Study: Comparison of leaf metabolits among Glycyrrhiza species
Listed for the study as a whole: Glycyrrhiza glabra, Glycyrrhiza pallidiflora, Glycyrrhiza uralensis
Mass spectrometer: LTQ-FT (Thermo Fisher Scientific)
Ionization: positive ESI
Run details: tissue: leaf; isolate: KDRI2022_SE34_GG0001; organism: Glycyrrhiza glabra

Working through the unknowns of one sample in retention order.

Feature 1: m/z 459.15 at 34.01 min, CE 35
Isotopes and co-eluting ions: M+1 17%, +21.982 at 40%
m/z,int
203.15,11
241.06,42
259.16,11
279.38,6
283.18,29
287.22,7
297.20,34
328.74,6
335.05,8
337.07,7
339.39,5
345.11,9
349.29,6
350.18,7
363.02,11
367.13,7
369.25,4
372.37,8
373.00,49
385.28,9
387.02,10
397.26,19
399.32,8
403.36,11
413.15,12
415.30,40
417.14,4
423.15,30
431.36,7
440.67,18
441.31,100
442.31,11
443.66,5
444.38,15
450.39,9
Tentative composition C18H28NaO12+. The call may need more than this one scan.

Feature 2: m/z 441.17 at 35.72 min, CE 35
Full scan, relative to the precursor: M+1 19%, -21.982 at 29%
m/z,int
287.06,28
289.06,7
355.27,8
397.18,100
Tentative composition C19H30NaO10+. The call may need more than this one scan. Confidence 0.76.
Chance of each structure for C19H30O10 [M+Na]+: 12% CC(C)C1=CC(OC2OC(COC(=O)CC(=O)O)C(O)C(O)C2O)C(C)(O)CC1 | 4% C=CC(C)(O)CCC=C(C)COC1OC(COC(=O)CC(=O)O)C(O)C(O)C1O (in silico) | 84% other

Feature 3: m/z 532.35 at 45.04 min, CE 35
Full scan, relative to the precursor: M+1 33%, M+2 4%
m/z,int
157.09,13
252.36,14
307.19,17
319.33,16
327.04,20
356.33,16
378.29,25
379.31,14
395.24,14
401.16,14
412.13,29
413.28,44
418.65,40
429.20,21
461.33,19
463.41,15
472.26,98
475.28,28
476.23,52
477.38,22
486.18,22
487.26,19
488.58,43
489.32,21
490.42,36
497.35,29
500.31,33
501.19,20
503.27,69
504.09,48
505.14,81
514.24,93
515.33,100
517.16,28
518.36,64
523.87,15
Tentative composition C27H50NO9+. The call may need more than this one scan.

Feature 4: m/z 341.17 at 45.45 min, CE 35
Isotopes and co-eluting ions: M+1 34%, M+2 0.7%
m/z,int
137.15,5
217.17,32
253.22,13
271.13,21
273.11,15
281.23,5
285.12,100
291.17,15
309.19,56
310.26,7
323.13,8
Tentative composition C21H25O4+. The call may need more than this one scan.

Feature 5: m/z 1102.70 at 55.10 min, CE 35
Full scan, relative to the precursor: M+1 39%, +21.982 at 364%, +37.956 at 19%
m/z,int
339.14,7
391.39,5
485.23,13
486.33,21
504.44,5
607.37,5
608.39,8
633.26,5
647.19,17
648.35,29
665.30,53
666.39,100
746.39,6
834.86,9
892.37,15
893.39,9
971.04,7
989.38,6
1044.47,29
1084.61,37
Tentative composition C56H100N3O18+. The call may need more than this one scan. Confidence 0.54.
